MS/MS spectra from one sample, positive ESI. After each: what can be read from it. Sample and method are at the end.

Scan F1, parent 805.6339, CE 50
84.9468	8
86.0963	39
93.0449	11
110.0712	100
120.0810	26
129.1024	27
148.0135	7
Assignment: By mass alone: 129.1024 C6H13N2O+, 120.0810 C8H10N+, 110.0712 C5H8N3+, 93.0449 C5H5N2+, 86.0963 C5H12N+. Commonly read as 120.0810 (phenylalanine immonium), 110.0712 (histidine immonium), 86.0963 (leucine or isoleucine immonium), though other structures fit. The spectrum may be mixed. Observed at 15.2 min.

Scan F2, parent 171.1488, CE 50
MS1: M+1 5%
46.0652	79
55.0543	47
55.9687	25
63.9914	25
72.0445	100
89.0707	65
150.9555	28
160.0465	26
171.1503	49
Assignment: Likely 3-Cyclohexyl-1,1-dimethylurea, CN(C)C(=O)NC1CCCCC1 (C9H18N2O, [M+H]+). Class: Organic carbonic acids and derivatives. Observed at 15.2 min.
Structure candidates for C9H18N2O [M+H]+, most likely first: 0.88 3-Cyclohexyl-1,1-dimethylurea, CN(C)C(=O)NC1CCCCC1; 0.12 not listed
Annotated peaks: m/z 171.1503 C9H19N2O+ precursor; m/z 89.0707 C3H9N2O+ (loss of C6H10); m/z 72.0445 C3H6NO+ (loss of C6H13N); m/z 55.0543 C4H7+; m/z 46.0652 C2H8N+

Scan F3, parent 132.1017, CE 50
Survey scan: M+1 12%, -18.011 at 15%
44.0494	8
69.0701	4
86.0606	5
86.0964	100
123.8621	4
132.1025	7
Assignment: Likely Leucine, CC(C)CC(N)C(=O)O or a close isomer (C6H13NO2, [M+H]+). Class: Carboxylic acids and derivatives. Observed at 15.1 min.
Structure candidates for C6H13NO2 [M+H]+, most likely first: 0.82 Leucine, CC(C)CC(N)C(=O)O; 0.18 not listed
Annotated peaks: m/z 132.1025 C6H14NO2+ precursor; m/z 86.0964 C5H12N+ (loss of CH2O2); m/z 86.0606 C4H8NO+ (loss of C2H6O); m/z 44.0494 C2H6N+ (loss of C4H8O2)

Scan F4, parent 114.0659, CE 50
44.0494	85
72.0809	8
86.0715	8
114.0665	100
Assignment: Likely Creatinine, CN1CC(=O)NC1=N (C4H7N3O, [M+H]+). Class: Carboxylic acids and derivatives. Observed at 15.2 min.
Structure candidates for C4H7N3O [M+H]+, most likely first: 0.87 Creatinine, CN1CC(=O)NC1=N; 0.13 not listed
Annotated peaks: m/z 114.0665 C4H8N3O+ precursor; m/z 86.0715 C3H8N3+ (loss of CO); m/z 44.0494 C2H6N+ (loss of C2H2N2O)

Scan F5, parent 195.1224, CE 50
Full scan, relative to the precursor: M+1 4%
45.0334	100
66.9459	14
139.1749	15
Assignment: Likely formula C8H18O5 ([M+H]+, ion C8H19O5+). Observed at 15.2 min.
Annotated peaks: m/z 45.0334 C2H5O+

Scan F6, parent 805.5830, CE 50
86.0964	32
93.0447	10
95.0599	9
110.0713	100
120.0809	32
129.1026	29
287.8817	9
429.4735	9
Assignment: By mass alone: 129.1026 C6H13N2O+, 120.0809 C8H10N+, 110.0713 C5H8N3+, 95.0599 C5H7N2+, 93.0447 C5H5N2+, 86.0964 C5H12N+. Commonly read as 120.0809 (phenylalanine immonium), 110.0713 (histidine immonium), 86.0964 (leucine or isoleucine immonium), though other structures fit. The spectrum may be mixed. Observed at 15.1 min.

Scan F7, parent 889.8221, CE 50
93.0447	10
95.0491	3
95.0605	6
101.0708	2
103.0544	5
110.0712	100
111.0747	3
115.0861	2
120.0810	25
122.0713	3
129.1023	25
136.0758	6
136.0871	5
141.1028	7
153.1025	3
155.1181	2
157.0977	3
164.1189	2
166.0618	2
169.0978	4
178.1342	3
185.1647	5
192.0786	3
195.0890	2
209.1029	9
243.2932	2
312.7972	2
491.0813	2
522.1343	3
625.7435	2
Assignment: By mass alone: 136.0758 C8H10NO+, 129.1023 C6H13N2O+, 120.0810 C8H10N+, 110.0712 C5H8N3+, 95.0605 C5H7N2+, 93.0447 C5H5N2+. Commonly read as 120.0810 (phenylalanine immonium), 110.0712 (histidine immonium), though other structures fit. The spectrum may be mixed. Observed at 15.2 min.

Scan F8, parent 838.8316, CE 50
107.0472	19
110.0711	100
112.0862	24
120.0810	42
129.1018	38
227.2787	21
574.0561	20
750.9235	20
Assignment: By mass alone: 129.1018 C6H13N2O+, 120.0810 C8H10N+, 110.0711 C5H8N3+. Commonly read as 120.0810 (phenylalanine immonium), 110.0711 (histidine immonium), though other structures fit. The spectrum may be mixed. Observed at 15.2 min.

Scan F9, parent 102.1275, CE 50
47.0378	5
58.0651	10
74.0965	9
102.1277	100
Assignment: Likely formula C6H15N ([M+H]+, ion C6H16N+). Observed at 15.1 min.
Structure candidates for C6H15N [M+H]+, most likely first: 0.41 Triethylamine, CCN(CC)CC; 0.25 hexylamine, CCCCCCN; 0.07 methanidyl(pentan-2-yl)azanium, [CH2-][NH2+]C(C)CCC; 0.27 not listed
Annotated peaks: m/z 102.1277 C6H16N+ precursor; m/z 74.0965 C4H12N+ (loss of C2H4); m/z 58.0651 C3H8N+ (loss of C3H8)

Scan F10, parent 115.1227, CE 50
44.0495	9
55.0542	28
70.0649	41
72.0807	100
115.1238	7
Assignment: Likely formula C6H14N2 ([M+H]+, ion C6H15N2+). Observed at 15.2 min.
Structure candidates for C6H14N2 [M+H]+, most likely first: 0.05 2,4,5-trimethylimidazolidine, CC1NC(C)C(C)N1; 0.04 2-methyl-1,3-diazepane, CC1NCCCCN1; 0.04 N'-ethenylbutane-1,4-diamine, C=CNCCCCN; 0.03 2-(aziridin-1-yl)-2-methylpropan-1-amine, CC(C)(CN)N1CC1; 0.84 not listed
Annotated peaks: m/z 115.1238 C6H15N2+ precursor; m/z 72.0807 C4H10N+ (loss of C2H5N); m/z 70.0649 C4H8N+ (loss of C2H7N); m/z 55.0542 C4H7+ (loss of C2H8N2); m/z 44.0495 C2H6N+ (loss of C4H9N)

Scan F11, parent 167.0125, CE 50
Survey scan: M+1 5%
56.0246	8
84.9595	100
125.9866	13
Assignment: Reads as calcium adduct ion (CaC5H7N2O2+). A better scan would help confirm this. Observed at 15.2 min.

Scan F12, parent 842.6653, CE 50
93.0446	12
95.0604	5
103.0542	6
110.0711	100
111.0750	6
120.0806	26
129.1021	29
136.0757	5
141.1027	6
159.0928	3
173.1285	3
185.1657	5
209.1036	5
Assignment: By mass alone: 129.1021 C6H13N2O+, 120.0806 C8H10N+, 110.0711 C5H8N3+, 103.0542 C8H7+, 93.0446 C5H5N2+. Commonly read as 120.0806 (phenylalanine immonium), 110.0711 (histidine immonium), though other structures fit. The spectrum may be mixed. Observed at 15.2 min.

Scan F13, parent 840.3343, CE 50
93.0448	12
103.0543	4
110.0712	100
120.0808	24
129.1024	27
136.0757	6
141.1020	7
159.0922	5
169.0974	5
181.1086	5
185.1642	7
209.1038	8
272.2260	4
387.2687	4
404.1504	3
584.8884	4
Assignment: By mass alone: 141.1020 C7H13N2O+, 136.0757 C8H10NO+, 129.1024 C6H13N2O+, 120.0808 C8H10N+, 110.0712 C5H8N3+, 93.0448 C5H5N2+. Commonly read as 120.0808 (phenylalanine immonium), 110.0712 (histidine immonium), though other structures fit. The spectrum may be mixed. Observed at 15.2 min.

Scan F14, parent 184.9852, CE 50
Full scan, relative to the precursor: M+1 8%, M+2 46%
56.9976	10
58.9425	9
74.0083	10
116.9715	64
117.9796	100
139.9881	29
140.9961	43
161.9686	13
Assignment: Likely inorganic or metal-containing ion. Observed at 15.2 min.

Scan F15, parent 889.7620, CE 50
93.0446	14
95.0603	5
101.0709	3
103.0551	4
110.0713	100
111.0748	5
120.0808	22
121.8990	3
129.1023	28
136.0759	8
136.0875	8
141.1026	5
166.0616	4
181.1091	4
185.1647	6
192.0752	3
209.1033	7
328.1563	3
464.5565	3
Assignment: By mass alone: 136.0759 C8H10NO+, 129.1023 C6H13N2O+, 120.0808 C8H10N+, 110.0713 C5H8N3+, 93.0446 C5H5N2+. Commonly read as 120.0808 (phenylalanine immonium), 110.0713 (histidine immonium), though other structures fit. The spectrum may be mixed. Observed at 15.2 min.

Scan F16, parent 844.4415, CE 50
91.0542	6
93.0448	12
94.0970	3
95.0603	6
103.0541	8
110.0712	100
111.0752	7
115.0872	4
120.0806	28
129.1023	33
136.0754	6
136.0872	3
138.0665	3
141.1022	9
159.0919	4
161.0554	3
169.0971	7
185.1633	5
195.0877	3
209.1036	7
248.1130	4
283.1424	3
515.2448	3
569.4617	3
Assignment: By mass alone: 169.0971 C8H13N2O2+, 141.1022 C7H13N2O+, 136.0754 C8H10NO+, 129.1023 C6H13N2O+, 120.0806 C8H10N+, 110.0712 C5H8N3+, 103.0541 C8H7+, 95.0603 C5H7N2+, 93.0448 C5H5N2+, 91.0542 C7H7+. Commonly read as 120.0806 (phenylalanine immonium), 110.0712 (histidine immonium), though other structures fit. The spectrum may be mixed. Observed at 15.2 min.

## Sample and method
Mass spectrometer: Thermo Orbitrap Exploris 240
Run type: pooled QC
Sample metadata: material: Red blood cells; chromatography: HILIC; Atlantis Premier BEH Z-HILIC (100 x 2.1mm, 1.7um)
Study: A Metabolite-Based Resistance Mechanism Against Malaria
